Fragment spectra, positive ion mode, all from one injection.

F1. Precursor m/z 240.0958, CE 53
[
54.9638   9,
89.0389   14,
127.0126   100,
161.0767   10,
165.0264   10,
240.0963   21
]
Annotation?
Composition C13H17ClNO+; not identified further. What was isolated is the M+2 isotope of that ion. RT 30.8 min.

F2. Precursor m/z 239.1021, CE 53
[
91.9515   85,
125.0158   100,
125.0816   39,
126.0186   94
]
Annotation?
Composition C13H17ClNO+; not identified further. What was isolated is the M+1 isotope of that ion. RT 30.8 min.

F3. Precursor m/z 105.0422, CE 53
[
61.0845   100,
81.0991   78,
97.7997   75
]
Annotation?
Composition C4H6N2Na+; not identified further. Another ion of the same compound would help confirm this. Much of the strong signal is not assigned to this ion. RT 30.8 min.

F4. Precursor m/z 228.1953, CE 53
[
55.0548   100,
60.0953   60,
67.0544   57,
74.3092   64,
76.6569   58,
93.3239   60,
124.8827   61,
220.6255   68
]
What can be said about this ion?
Composition C13H26NO2+; not identified further. Much of the strong signal is not assigned to this ion. RT 30.7 min.

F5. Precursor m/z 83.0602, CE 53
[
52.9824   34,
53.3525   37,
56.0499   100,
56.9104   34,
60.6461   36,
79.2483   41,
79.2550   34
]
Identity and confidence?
C4H7N2+; most likely C4H6N2 as [M+H]+. No structure assigned. Much of the strong signal is not assigned to this ion. RT 30.8 min.

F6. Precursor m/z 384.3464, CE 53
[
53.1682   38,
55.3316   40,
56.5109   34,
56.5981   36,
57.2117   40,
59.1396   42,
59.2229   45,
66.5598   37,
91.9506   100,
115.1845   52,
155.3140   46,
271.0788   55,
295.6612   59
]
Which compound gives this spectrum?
Tentative composition C23H46NO3+. Another ion of the same compound would help confirm this. Much of the strong signal is not assigned to this ion. RT 30.8 min.

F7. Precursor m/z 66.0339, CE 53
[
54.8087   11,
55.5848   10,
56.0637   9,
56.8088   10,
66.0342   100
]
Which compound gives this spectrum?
Tentative composition C4H4N+. Another ion of the same compound would help confirm this. RT 30.7 min.

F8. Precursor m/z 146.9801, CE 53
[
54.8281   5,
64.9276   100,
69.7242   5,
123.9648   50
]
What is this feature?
Reads as inorganic or metal-containing ion. RT 30.8 min.

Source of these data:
Sample origin: Rattus norvegicus
Acquired on: Thermo Q Exactive Orbitrap
Material: serum
Time: 3 weeks treatment
Dose: 15 mg/kg/day
Treatment: fluoxetine
Health: control (group housed)
Sample: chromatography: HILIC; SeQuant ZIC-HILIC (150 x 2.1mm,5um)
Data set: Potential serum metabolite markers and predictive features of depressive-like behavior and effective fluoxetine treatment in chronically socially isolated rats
